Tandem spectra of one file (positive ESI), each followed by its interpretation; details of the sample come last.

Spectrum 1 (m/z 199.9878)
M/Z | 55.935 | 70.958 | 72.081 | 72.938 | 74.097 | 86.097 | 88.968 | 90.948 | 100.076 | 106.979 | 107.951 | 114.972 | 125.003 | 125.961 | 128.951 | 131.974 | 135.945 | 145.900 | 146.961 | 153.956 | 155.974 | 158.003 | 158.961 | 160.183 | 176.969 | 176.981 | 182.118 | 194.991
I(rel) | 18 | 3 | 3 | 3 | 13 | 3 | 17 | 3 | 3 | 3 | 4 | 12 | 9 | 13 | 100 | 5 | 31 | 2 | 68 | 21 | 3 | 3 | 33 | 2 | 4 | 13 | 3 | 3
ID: Reads as inorganic or metal-containing ion. Estimated probability 0.80. RT 1.7 min.

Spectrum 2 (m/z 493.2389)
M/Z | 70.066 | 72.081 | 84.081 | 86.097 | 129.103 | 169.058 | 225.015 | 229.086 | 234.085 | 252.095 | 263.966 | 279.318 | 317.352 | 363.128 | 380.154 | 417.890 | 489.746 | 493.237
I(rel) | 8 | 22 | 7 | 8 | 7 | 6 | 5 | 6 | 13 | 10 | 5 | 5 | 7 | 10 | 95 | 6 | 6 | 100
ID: Ion formula probably C20H34N6NaO7+. Estimated probability 0.66. RT 1.9 min.

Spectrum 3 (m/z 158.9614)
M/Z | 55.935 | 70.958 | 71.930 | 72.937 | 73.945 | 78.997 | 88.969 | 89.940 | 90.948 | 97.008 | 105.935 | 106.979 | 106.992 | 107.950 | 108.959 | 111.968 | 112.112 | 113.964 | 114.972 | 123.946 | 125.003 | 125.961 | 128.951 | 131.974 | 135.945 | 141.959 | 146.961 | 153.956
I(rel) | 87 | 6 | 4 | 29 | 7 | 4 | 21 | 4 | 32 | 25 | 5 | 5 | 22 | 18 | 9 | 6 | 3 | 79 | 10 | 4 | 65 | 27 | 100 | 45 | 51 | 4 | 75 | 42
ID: Reads as inorganic or metal-containing ion. Estimated probability 0.80. RT 1.7 min.

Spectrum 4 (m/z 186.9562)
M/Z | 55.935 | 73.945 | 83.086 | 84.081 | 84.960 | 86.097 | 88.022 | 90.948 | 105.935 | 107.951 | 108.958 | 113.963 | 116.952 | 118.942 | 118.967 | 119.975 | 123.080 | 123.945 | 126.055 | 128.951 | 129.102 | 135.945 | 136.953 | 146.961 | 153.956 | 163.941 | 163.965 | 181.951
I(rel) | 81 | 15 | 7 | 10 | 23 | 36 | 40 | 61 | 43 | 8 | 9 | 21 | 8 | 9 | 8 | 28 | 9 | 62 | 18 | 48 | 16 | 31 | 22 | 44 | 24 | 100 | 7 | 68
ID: Reads as inorganic or metal-containing ion. Estimated probability 0.80. RT 1.8 min.

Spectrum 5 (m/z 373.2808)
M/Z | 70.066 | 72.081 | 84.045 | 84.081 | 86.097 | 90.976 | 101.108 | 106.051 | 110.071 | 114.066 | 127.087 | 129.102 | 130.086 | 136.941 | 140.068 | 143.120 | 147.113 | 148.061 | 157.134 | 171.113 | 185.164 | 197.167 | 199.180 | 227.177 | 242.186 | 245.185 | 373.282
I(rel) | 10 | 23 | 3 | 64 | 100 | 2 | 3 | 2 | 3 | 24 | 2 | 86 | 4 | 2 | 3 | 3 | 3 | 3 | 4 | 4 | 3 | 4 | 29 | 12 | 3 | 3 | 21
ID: C18H37N4O4+; most likely C18H36N4O4 as [M+H]+. No structure assigned. Likely class: Polypeptides. Estimated probability 0.97. RT 1.9 min.
Chance of each structure for C18H36N4O4 [M+H]+: Lys-Leu-Leu, CC(C)CC(NC(=O)C(CC(C)C)NC(=O)C(N)CCCCN)C(=O)O: 0.08; Lys-Leu-Ile, CCC(C)C(NC(=O)C(CC(C)C)NC(=O)C(N)CCCCN)C(=O)O: 0.04; Lys-Ile-Leu, CCC(C)C(NC(=O)C(N)CCCCN)C(=O)NC(CC(C)C)C(=O)O: 0.04; Lys-Ile-Ile, CCC(C)C(NC(=O)C(NC(=O)C(N)CCCCN)C(C)CC)C(=O)O: 0.04; other: 0.80

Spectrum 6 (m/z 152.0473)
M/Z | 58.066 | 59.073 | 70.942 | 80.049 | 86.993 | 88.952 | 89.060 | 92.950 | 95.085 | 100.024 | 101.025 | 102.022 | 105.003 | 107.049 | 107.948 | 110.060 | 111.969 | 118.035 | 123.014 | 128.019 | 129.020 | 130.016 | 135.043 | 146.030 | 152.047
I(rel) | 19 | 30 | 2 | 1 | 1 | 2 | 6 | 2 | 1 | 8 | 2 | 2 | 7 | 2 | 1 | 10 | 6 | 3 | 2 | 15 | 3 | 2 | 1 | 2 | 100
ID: Fragments with one fitting formula: 107.049 C7H7O+, 89.060 C4H9O2+, 58.066 C3H8N+. RT 1.7 min.

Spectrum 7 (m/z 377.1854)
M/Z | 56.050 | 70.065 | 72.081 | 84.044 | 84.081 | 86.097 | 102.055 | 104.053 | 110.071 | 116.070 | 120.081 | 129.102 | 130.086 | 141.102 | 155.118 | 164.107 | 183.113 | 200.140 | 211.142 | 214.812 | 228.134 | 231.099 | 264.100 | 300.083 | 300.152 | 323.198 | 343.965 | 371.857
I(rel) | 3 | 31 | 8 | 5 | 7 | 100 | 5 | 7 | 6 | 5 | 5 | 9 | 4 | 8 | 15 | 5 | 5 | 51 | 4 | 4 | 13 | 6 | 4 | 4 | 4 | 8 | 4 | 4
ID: Tentatively Ile-Asn-Met, CCC(C)C(N)C(=O)NC(CC(N)=O)C(=O)NC(CCSC)C(=O)O or a related isomer (C15H28N4O5S, [M+H]+). Likely class: Polypeptides. Estimated probability 0.51. RT 1.9 min.

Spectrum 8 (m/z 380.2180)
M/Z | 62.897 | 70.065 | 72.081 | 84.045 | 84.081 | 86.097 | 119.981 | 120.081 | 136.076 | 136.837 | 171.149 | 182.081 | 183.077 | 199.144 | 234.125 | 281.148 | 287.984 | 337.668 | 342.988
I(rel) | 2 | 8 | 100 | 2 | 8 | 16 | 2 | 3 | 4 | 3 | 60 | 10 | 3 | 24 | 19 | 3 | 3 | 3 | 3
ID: [M+H]+ of C19H29N3O5; probably Val-Val-Tyr, CC(C)C(N)C(=O)NC(C(=O)NC(Cc1ccc(O)cc1)C(=O)O)C(C)C or a near isomer. Likely class: Polypeptides. Estimated probability 0.70. RT 1.7 min.
Chance of each structure for C19H29N3O5 [M+H]+: Val-Val-Tyr, CC(C)C(N)C(=O)NC(C(=O)NC(Cc1ccc(O)cc1)C(=O)O)C(C)C: 0.70; other: 0.30

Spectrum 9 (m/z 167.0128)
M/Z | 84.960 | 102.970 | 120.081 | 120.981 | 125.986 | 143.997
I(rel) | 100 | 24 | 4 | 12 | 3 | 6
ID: Reads as inorganic or metal-containing ion. Estimated probability 0.80. RT 1.8 min.

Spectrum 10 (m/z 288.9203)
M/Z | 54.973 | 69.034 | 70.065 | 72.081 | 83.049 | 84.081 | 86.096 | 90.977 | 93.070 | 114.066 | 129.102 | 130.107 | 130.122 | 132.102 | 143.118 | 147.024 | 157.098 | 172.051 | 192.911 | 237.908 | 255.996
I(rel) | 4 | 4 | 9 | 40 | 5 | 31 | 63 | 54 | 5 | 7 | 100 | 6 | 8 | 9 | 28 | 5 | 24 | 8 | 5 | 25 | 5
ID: Reads as inorganic or metal-containing ion. A better scan would help confirm this. Estimated probability 0.72. RT 1.9 min.

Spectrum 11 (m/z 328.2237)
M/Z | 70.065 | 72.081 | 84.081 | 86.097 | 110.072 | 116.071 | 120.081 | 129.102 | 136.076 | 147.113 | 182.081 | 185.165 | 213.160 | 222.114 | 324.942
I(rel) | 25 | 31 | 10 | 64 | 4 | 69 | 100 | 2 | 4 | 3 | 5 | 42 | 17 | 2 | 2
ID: Tentatively Leu-Val-Pro, CC(C)CC(N)C(=O)NC(C(=O)N1CCCC1C(=O)O)C(C)C or a related isomer (C16H29N3O4, [M+H]+). Likely class: Carboxylic acids and derivatives. Estimated probability 0.52. RT 2.0 min.
Chance of each structure for C16H29N3O4 [M+H]+: Val-Ile-Pro, CCC(C)C(NC(=O)C(N)C(C)C)C(=O)N1CCCC1C(=O)O: 0.15; Val-Leu-Pro, CC(C)CC(NC(=O)C(N)C(C)C)C(=O)N1CCCC1C(=O)O: 0.14; Leu-Val-Pro, CC(C)CC(N)C(=O)NC(C(=O)N1CCCC1C(=O)O)C(C)C: 0.08; Ile-Val-Pro, CCC(C)C(N)C(=O)NC(C(=O)N1CCCC1C(=O)O)C(C)C: 0.05; other: 0.58

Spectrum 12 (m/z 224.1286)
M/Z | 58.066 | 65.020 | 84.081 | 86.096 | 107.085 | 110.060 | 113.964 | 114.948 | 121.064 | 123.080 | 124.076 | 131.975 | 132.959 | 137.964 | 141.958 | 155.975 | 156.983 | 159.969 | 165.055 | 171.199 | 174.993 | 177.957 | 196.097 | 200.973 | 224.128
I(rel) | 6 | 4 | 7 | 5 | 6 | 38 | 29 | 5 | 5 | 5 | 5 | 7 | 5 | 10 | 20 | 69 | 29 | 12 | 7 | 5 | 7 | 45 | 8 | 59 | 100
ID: Ion formula probably C12H18NO3+. A better scan would help confirm this. Much of the strong signal is not assigned to this ion. RT 2.0 min.

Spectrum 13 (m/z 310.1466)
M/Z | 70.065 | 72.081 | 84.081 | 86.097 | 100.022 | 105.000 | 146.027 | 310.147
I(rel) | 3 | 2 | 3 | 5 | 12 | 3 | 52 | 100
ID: Ion formula probably C16H24NO3S+. A better scan would help confirm this. Estimated probability 0.70. RT 1.8 min.
Chance of each structure for C16H23NO3S [M+H]+: CCC(C)(C)c1ccc(OCC2NC(C(=O)O)CS2)cc1: 0.15; Cc1ccc(C(C)(C)C)c(OCC2NC(C(=O)O)CS2)c1: 0.03; other: 0.82

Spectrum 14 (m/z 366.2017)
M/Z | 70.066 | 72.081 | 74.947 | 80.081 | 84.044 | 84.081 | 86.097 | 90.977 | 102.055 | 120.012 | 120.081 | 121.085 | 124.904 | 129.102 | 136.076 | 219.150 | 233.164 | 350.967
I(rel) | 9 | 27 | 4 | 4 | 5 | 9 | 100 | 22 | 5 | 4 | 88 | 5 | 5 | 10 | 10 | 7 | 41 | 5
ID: Tentatively Phe-Leu-Ser, CC(C)CC(NC(=O)C(N)Cc1ccccc1)C(=O)NC(CO)C(=O)O or a related isomer (C18H27N3O5, [M+H]+). Likely class: Polypeptides. Estimated probability 0.52. RT 1.8 min.
Chance of each structure for C18H27N3O5 [M+H]+: Phe-Ile-Ser, CCC(C)C(NC(=O)C(N)Cc1ccccc1)C(=O)NC(CO)C(=O)O: 0.17; Phe-Leu-Ser, CC(C)CC(NC(=O)C(N)Cc1ccccc1)C(=O)NC(CO)C(=O)O: 0.17; Leu-Phe-Ser, CC(C)CC(N)C(=O)NC(Cc1ccccc1)C(=O)NC(CO)C(=O)O: 0.03; other: 0.63

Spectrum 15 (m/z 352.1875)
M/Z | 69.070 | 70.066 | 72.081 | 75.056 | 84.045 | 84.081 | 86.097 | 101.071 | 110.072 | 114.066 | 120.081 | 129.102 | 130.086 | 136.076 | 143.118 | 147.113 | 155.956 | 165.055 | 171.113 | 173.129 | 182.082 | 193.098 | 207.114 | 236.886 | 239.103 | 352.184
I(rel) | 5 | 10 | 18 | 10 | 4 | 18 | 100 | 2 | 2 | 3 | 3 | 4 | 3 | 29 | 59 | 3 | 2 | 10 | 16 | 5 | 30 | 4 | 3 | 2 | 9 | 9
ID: Tentatively Gly-Ile-Tyr, CCC(C)C(NC(=O)CN)C(=O)NC(Cc1ccc(O)cc1)C(=O)O or a related isomer (C17H25N3O5, [M+H]+). Estimated probability 0.51. RT 1.9 min.
Chance of each structure for C17H25N3O5 [M+H]+: Gly-Leu-Tyr, CC(C)CC(NC(=O)CN)C(=O)NC(Cc1ccc(O)cc1)C(=O)O: 0.07; Gly-Ile-Tyr, CCC(C)C(NC(=O)CN)C(=O)NC(Cc1ccc(O)cc1)C(=O)O: 0.06; Ile-Gly-Tyr, CCC(C)C(N)C(=O)NCC(=O)NC(Cc1ccc(O)cc1)C(=O)O: 0.06; Leu-Gly-Tyr, CC(C)CC(N)C(=O)NCC(=O)NC(Cc1ccc(O)cc1)C(=O)O: 0.05; other: 0.76

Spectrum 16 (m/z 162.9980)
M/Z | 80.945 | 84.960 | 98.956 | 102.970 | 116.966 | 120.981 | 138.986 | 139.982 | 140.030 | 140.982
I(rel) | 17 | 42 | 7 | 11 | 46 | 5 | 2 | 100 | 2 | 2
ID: Reads as inorganic or metal-containing ion. A better scan would help confirm this. Estimated probability 0.78. RT 1.8 min.

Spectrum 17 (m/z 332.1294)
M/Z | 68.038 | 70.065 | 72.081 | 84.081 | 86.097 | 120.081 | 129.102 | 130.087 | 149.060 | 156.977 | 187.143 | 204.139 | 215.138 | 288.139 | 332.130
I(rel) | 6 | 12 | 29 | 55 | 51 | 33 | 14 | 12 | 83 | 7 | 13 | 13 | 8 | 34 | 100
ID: Ion formula probably C16H23NNaO3S+. Another ion of the same compound would help confirm this. Estimated probability 0.68. RT 1.8 min.

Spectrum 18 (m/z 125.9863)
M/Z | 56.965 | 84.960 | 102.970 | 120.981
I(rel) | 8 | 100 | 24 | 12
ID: Probably not a sample metabolite as such: calcium adduct ion, CaC3H4NO2+. Estimated probability 0.65. RT 1.9 min.

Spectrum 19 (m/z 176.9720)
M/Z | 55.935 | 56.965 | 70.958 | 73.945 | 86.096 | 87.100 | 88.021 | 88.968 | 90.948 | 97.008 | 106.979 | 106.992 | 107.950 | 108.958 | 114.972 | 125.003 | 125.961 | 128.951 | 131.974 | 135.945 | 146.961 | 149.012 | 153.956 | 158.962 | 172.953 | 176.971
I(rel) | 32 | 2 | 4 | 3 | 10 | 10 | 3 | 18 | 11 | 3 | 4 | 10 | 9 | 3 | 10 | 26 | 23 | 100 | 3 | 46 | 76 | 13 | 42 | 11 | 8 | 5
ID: Reads as inorganic or metal-containing ion. Estimated probability 0.80. RT 1.7 min.
